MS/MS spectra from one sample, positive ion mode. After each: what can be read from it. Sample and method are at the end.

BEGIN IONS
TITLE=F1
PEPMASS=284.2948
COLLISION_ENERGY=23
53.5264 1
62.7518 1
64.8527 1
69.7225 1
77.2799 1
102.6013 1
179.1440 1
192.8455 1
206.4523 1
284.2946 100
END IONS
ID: Composition C18H38NO+; not identified further. A better scan would help confirm this. Observed at 1361 s.

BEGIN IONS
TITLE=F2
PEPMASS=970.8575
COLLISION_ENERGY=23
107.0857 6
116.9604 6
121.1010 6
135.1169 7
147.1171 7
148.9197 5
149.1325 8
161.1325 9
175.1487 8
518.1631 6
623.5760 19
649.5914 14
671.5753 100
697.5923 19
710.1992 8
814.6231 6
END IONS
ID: Unknown. Observed at 798 s.

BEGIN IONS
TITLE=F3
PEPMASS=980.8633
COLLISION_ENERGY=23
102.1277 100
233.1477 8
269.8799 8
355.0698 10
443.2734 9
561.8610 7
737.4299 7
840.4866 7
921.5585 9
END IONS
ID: Tentative composition C63H114NO6+. Observed at 945 s.

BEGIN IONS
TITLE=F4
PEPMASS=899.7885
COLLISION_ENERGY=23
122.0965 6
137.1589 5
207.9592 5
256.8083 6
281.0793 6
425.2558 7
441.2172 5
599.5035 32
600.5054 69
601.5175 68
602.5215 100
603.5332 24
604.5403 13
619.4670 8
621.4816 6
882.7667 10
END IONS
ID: Composition C57H104NO6+; not identified further. The selected precursor is its M+1 isotope peak. Observed at 939 s.

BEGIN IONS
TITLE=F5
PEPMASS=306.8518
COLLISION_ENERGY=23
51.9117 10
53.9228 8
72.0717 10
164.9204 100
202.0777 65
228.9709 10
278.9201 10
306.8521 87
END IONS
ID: Reads as inorganic or metal-containing ion. Observed at 1341 s.

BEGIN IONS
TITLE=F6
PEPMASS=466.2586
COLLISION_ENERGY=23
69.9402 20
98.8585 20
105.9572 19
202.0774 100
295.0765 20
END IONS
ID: Tentative formulas, best first: C28H36NO5+ (36% of fragment height). Observed at 950 s.

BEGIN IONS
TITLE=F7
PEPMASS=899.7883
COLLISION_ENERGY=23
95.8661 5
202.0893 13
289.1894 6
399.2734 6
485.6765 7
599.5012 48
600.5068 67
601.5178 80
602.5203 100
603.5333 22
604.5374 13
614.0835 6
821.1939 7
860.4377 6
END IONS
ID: Composition C57H104NO6+; not identified further. The selected precursor is its M+1 isotope peak. Observed at 1023 s.

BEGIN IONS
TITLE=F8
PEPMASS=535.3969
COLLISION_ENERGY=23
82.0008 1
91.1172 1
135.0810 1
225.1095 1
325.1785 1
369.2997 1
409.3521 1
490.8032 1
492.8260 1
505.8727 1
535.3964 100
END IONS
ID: Tentative composition C30H56NaO6+. This ion alone may not settle the call. Observed at 1308 s.

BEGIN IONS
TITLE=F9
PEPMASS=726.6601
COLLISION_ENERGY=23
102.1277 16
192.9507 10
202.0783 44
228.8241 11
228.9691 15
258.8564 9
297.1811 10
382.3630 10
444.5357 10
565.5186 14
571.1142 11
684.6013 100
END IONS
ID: Tentative composition C44H88NO6+. Observed at 1310 s.

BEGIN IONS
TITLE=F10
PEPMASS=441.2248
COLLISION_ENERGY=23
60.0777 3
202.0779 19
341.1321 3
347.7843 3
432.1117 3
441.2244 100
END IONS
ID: Tentative formulas, best first: C19H38O9P+ (38% of fragment height). Observed at 1388 s.

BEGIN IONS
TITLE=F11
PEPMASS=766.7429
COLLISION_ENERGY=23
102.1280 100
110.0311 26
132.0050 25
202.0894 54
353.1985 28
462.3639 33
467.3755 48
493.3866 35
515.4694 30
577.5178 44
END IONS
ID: Tentative composition C52H96NO2+. Some main peaks are unassigned, so the spectrum may be mixed. Observed at 835 s.

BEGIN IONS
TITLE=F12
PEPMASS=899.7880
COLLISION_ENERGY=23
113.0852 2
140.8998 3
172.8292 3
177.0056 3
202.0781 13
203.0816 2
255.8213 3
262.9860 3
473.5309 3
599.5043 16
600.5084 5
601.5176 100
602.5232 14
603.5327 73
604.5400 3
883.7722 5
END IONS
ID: Tentative composition C57H104NO6+. Observed at 1121 s.

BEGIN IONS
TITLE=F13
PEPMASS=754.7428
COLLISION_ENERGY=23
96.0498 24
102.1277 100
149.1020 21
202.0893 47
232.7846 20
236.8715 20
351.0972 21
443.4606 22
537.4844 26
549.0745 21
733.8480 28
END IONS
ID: Tentative composition C51H96NO2+. Some main peaks are unassigned, so the spectrum may be mixed. Observed at 846 s.

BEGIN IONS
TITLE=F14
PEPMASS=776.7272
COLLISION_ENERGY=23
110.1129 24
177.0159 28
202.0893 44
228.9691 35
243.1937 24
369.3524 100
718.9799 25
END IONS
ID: A weak lead: CE 26:3, C53H90O2, [M+NH4]+. Observed at 807 s.

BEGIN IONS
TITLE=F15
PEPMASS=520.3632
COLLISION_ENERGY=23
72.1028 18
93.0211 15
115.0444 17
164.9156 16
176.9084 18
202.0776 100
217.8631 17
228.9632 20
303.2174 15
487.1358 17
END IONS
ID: Tentative formulas, best first: C30H50NO6+ (38% of fragment height). Observed at 1215 s.

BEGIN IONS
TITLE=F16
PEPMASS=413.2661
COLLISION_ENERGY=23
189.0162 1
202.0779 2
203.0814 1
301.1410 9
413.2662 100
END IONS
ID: Tentatively Dioctyl Phthalate, CCCCCCCCOC(=O)c1ccccc1C(=O)OCCCCCCCC or a related isomer (C24H38O4, [M+Na]+). Observed at 1185 s.
Possible structures for C24H38O4 [M+Na]+ (probability): Dioctyl Phthalate, CCCCCCCCOC(=O)c1ccccc1C(=O)OCCCCCCCC, p=0.48; Diisooctyl phthalate, CC(C)CCCCCOC(=O)c1ccccc1C(=O)OCCCCCC(C)C, p=0.11; not listed, p=0.41

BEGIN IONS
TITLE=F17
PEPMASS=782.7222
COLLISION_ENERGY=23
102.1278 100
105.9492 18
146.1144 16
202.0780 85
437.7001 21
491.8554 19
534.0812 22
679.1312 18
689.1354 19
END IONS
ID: Composition C48H96NO6+; not identified further. Observed at 1105 s.

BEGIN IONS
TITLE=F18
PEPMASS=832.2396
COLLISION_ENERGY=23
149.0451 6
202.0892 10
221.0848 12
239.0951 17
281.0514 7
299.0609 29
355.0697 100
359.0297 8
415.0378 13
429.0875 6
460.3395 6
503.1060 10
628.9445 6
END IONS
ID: Reads as siloxane background ion. Observed at 1112 s.

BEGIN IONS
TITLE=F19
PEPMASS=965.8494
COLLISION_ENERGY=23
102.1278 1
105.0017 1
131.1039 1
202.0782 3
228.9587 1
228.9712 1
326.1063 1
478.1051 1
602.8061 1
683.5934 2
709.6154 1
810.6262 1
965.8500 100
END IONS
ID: Composition C61H114NaO6+; not identified further. This ion alone may not settle the call. Observed at 810 s.

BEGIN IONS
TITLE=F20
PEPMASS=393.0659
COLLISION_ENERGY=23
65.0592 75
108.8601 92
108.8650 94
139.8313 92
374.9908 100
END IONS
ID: Reads as inorganic or metal-containing ion. Observed at 1336 s.

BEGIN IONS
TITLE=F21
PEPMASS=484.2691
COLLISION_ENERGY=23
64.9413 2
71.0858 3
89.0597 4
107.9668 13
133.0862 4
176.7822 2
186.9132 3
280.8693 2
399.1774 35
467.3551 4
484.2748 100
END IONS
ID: Unknown. Observed at 956 s.

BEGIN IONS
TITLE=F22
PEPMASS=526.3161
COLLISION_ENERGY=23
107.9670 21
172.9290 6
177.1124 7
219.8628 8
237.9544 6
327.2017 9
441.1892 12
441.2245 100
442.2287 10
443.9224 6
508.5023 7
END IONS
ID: Unassigned. Observed at 1010 s.

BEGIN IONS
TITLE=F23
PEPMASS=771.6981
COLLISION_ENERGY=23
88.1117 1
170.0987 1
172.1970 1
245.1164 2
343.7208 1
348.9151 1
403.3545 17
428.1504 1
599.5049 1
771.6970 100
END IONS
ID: Tentative composition C52H92NaO2+. This ion alone may not settle the call. Observed at 834 s.

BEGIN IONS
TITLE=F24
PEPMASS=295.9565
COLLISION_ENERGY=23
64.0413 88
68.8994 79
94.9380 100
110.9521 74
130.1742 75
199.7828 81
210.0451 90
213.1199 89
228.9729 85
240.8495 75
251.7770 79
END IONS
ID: Reads as inorganic or metal-containing ion. The spectrum may be mixed. Observed at 1355 s.

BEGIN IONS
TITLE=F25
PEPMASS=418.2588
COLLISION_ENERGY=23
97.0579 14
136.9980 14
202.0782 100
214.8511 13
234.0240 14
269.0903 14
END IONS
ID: Tentative composition C24H36NO5+. This ion alone may not settle the call. Observed at 1217 s.

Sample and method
Organism: Homo sapiens
Mass spectrometer: Thermo Orbitrap Exploris 240
Sample: strain: HFF-hTERT fibroblasts; time: 24 hours post infection; material: cultured fibroblast cells; treatment: mock infection; infection status: Uninfected; sample source: Primary human fibroblast cells (HFF)
Project: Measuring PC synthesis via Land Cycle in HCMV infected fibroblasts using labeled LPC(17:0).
